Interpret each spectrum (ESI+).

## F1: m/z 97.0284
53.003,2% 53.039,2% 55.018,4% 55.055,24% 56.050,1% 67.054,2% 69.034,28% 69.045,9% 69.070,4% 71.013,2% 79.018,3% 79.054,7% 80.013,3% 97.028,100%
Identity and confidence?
Ion C5H5O2+, likely [M+H]+ of C5H4O2; structure open. Retention time: 0.2 min.

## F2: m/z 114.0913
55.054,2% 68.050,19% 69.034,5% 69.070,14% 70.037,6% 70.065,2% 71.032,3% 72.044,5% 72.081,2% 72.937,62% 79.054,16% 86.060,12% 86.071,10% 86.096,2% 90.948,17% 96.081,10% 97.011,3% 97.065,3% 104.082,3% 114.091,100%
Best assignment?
[M+H]+ of C6H11NO; best candidate, uncertain: Caprolactam, OC1=NCCCCC1. Retention time: 0.2 min.

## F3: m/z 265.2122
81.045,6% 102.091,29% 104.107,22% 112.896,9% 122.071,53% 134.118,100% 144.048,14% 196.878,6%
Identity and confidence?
By mass alone: 134.118 C6H16NO2+, 122.071 C6H8N3+, 104.107 C5H14NO+, 102.091 C5H12NO+. Often a marker: 104.107 (choline); isomers are possible. Formula: undetermined. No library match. Retention time: 0.3 min.

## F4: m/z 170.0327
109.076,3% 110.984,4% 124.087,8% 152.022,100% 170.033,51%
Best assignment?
Likely Creatine, CN(CC(=O)O)C(=N)N (C4H9N3O2, [M+K]+). Class: Carboxylic acids and derivatives. This ion alone may not settle the call. Retention time: 0.3 min.
Fragment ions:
170.033 C4H9KN3O2+ (precursor)
152.022 C4H7KN3O+

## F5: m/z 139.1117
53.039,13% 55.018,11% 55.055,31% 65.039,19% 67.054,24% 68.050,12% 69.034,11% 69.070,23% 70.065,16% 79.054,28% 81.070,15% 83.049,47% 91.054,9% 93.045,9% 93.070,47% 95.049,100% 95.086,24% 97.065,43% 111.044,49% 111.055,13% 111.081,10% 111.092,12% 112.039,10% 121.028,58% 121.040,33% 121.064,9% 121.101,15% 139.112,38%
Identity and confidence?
Mass differences fit H2O to 121.101, C3H6 to 97.065, C2H6O to 93.070, C4H8 to 83.049. By mass alone: 121.101 C9H13+, 111.092 C6H11N2+, 111.081 C7H11O+, 97.065 C6H9O+, 95.086 C7H11+, 95.049 C6H7O+, 93.070 C7H9+, 83.049 C5H7O+, 81.070 C6H9+, 79.054 C6H7+, 70.065 C4H8N+, 69.070 C5H9+, 69.034 C4H5O+, 68.050 C4H6N+, 67.054 C5H7+, 65.039 C5H5+, 55.055 C4H7+, 55.018 C3H3O+, 53.039 C4H5+. Often a marker: 70.065 (proline immonium); isomers are possible. Formula: undetermined. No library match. Retention time: 0.2 min.

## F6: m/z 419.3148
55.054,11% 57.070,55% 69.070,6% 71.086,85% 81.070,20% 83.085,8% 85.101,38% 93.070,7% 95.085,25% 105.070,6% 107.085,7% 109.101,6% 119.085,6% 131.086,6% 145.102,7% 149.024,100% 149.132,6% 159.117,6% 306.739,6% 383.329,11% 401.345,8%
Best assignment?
Tentatively Diisononyl phthalate, CC(C)CCCCCCOC(=O)c1ccccc1C(=O)OCCCCCCC(C)C or a related isomer (C26H42O4, [M+H]+). Class: Benzene and substituted derivatives. Retention time: 0.2 min.
Fragment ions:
159.117 C12H15+
149.132 C11H17+
149.024 C8H5O3+
145.102 C11H13+
131.086 C10H11+
119.085 C9H11+
109.101 C8H13+
107.085 C8H11+
105.070 C8H9+
95.085 C7H11+
93.070 C7H9+
85.101 C6H13+
83.085 C6H11+
81.070 C6H9+
71.086 C5H11+
69.070 C5H9+
57.070 C4H9+
55.054 C4H7+
Possible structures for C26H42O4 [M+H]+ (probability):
0.57 Diisononyl phthalate, CC(C)CCCCCCOC(=O)c1ccccc1C(=O)OCCCCCCC(C)C
0.05 Dinonyl phthalate, CCCCCCCCCOC(=O)c1ccccc1C(=O)OCCCCCCCCC
0.05 Bis(3,5,5-trimethylhexyl) phthalate, CC(CCOC(=O)c1ccccc1C(=O)OCCC(C)CC(C)(C)C)CC(C)(C)C
0.04 Maxacalcitol, C=C1C(=CC=C2CCCC3(C)C2CCC3C(C)OCCC(C)(C)O)CC(O)CC1O
0.29 not listed

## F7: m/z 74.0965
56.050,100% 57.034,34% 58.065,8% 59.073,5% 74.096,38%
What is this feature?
Ion formula probably C4H12N+. Some main peaks are unassigned, so the spectrum may be mixed. Retention time: 0.2 min.

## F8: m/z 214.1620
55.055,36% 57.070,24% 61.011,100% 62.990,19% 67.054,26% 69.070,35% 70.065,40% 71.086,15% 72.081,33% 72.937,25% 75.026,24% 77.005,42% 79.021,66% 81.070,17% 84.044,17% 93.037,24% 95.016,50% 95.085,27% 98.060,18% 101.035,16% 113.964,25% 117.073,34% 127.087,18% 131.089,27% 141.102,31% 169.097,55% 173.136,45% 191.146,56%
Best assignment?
Ion formula probably C12H24NS+. This spectrum alone may not be enough to confirm it. Retention time: 0.2 min.
Fragment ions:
173.136 C10H21S+
131.089 C7H15S+
117.073 C6H13S+
95.085 C7H11+
81.070 C6H9+
75.026 C3H7S+
72.081 C4H10N+
71.086 C5H11+
70.065 C4H8N+
69.070 C5H9+
67.054 C5H7+
61.011 C2H5S+
57.070 C4H9+
55.055 C4H7+

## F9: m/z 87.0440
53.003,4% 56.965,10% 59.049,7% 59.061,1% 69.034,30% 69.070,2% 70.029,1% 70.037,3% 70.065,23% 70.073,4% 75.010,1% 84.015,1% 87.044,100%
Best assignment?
Mass differences fit H2O to 69.034, CO to 59.049. By mass alone: 69.034 C4H5O+, 59.049 C3H7O+. Formula: undetermined. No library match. Retention time: 0.2 min.

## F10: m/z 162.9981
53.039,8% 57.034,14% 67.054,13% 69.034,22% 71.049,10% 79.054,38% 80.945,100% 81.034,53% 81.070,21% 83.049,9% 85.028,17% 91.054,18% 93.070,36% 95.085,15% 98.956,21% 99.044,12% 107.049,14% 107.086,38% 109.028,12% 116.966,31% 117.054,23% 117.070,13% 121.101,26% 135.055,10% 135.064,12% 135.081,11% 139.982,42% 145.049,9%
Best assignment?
Likely inorganic or metal-containing ion. This scan alone may not settle the call. Retention time: 0.2 min.

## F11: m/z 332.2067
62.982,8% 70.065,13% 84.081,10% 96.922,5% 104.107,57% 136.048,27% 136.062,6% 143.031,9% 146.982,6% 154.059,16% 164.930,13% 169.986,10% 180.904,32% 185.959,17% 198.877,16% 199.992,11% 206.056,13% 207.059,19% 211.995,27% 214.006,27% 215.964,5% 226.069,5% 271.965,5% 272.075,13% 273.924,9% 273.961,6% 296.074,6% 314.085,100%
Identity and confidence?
Ion formula probably C16H30NO6+. This spectrum alone may not be enough to confirm it. Some main peaks are unassigned, so the spectrum may be mixed. Retention time: 0.2 min.

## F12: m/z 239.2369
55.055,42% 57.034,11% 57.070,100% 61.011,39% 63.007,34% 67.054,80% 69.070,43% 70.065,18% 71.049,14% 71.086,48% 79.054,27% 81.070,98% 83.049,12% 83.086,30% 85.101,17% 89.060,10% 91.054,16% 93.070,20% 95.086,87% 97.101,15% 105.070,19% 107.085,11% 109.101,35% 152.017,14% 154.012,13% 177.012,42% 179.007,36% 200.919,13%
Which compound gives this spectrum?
By mass alone: 109.101 C8H13+, 97.101 C7H13+, 95.086 C7H11+, 85.101 C6H13+, 83.086 C6H11+, 83.049 C5H7O+, 81.070 C6H9+, 71.086 C5H11+, 71.049 C4H7O+, 69.070 C5H9+, 67.054 C5H7+, 57.070 C4H9+, 57.034 C3H5O+, 55.055 C4H7+. Formula: undetermined. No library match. Retention time: 0.2 min.

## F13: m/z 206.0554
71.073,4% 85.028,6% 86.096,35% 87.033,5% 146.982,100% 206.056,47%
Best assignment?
Likely Phosphocholine, C[N+](C)(C)CCOP(=O)([O-])O (C5H14NO4P, [M+Na]+). Class: Organic phosphoric acids and derivatives. Retention time: 0.3 min.
Fragment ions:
206.056 C5H14NNaO4P+ (precursor)
146.982 C2H5NaO4P+
86.096 C5H12N+
Possible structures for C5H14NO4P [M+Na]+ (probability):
0.90 Phosphocholine, C[N+](C)(C)CCOP(=O)([O-])O
0.10 not listed

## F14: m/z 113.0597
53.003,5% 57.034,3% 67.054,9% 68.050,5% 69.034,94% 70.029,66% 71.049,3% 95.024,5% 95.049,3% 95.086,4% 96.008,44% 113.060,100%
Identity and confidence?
The ion is C6H9O2+. Retention time: 0.2 min.

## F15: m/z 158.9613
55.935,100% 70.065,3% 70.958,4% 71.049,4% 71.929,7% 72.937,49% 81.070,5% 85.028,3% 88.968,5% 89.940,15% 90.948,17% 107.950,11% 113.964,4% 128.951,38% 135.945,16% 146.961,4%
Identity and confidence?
Reads as iron adduct ion (FeC3H5NO3+). Retention time: 0.2 min.

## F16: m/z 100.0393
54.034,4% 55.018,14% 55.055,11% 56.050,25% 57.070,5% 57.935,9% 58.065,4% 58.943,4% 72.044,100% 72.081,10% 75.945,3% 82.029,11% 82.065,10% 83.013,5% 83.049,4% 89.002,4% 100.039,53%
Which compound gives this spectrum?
[M+H]+ of C4H5NO2; best candidate, uncertain: Succinimide, O=C1CCC(=O)N1. Retention time: 0.2 min.
Fragment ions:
100.039 C4H6NO2+ (precursor)
83.013 C4H3O2+
82.029 C4H4NO+
72.044 C3H6NO+
56.050 C3H6N+
55.018 C3H3O+
Possible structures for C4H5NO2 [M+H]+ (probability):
0.56 Succinimide, O=C1CCC(=O)N1
0.12 5-iminooxolan-2-one, N=C1CCC(=O)O1
0.32 not listed

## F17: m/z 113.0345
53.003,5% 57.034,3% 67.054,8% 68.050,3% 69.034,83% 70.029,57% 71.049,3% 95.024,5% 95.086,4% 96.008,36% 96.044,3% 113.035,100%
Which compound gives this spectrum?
The ion is C4H5N2O2+. Class: Diazines. Retention time: 0.2 min.
Fragment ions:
113.035 C4H5N2O2+ (precursor)
96.008 C4H2NO2+
95.024 C4H3N2O+
70.029 C3H4NO+
53.003 C3HO+

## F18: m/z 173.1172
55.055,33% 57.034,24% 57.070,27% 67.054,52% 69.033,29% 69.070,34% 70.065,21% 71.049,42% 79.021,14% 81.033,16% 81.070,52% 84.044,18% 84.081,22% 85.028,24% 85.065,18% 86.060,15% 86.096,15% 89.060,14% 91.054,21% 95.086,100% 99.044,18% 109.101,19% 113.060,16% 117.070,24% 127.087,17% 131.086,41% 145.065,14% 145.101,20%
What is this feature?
Mass differences fit CH2O2 + H2O to 109.101. By mass alone: 127.087 C6H11N2O+, 113.060 C6H9O2+, 109.101 C8H13+, 99.044 C5H7O2+, 95.086 C7H11+, 89.060 C4H9O2+, 85.065 C5H9O+, 85.028 C4H5O2+, 81.070 C6H9+, 71.049 C4H7O+, 69.070 C5H9+, 69.033 C4H5O+, 67.054 C5H7+, 57.070 C4H9+, 57.034 C3H5O+, 55.055 C4H7+. Formula: undetermined. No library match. Retention time: 0.2 min.

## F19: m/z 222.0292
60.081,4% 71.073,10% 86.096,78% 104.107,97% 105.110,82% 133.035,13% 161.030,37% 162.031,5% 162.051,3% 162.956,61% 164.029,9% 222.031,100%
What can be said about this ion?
Mass differences fit C3H9N to 162.956. Formula: undetermined. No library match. Retention time: 0.3 min.

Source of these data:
Organism or sample type: Mus musculus
MS platform: Q Exactive
Preparation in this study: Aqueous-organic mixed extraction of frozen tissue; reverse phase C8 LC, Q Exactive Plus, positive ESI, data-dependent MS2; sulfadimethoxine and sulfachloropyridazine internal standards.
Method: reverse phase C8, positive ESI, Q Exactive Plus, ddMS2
Material: large intestine tissue
Health: Chagas disease
Treatment: Trypanosoma cruzi infection
Time: 89 days post infection
Setting: 2.5 cm from anus
Dataset: Mice GIMap Large-Intestine Positive
